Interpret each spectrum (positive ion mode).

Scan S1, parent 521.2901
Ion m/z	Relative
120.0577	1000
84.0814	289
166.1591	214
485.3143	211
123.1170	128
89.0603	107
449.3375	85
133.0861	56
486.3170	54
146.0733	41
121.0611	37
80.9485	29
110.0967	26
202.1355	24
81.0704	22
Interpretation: Neutral losses: HCl to 485.3143. Fragments with one fitting formula: 166.1591 C11H20N+, 89.0603 C4H9O2+, 84.0814 C5H10N+. Often a marker: 84.0814 (lysine or pipecolate immonium); isomers are possible. No formula scored well. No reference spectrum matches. Observed at 4.5 min.

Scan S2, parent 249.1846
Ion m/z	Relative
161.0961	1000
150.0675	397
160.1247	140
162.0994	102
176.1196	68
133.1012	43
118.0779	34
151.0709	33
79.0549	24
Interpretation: C16H25O2+; most likely C16H24O2 as [M+H]+. No structure assigned. Observed at 4.5 min.
Fragment ions: 161.0961 = C11H13O+ (C5H12O lost); 160.1247 = C12H16+•; 150.0675 = C9H10O2+•; 133.1012 = C10H13+

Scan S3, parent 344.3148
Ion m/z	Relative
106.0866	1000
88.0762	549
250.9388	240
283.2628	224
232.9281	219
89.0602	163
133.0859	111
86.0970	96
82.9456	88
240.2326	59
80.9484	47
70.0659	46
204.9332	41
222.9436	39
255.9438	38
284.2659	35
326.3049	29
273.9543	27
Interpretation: [M+H]+ of C20H41NO3; a weak lead is N,N-bis(2-hydroxyethyl)hexadecanamide, CCCCCCCCCCCCCCCC(=O)N(CCO)CCO or something close to it. Class: Fatty Acyls. Observed at 4.5 min.
Ranked candidates for C20H41NO3 [M+H]+: N,N-bis(2-hydroxyethyl)hexadecanamide, CCCCCCCCCCCCCCCC(=O)N(CCO)CCO: 0.67; something else: 0.33
Fragment ions: 240.2326 = C15H30NO+; 106.0866 = C4H12NO2+; 88.0762 = C4H10NO+; 86.0970 = C5H12N+; 70.0659 = C4H8N+

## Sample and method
Organism: Mus musculus
Mass spectrometer: Q Exactive Plus
Material: cells
Strain: Neuro-2a
Treatment: imidacloprid
Project: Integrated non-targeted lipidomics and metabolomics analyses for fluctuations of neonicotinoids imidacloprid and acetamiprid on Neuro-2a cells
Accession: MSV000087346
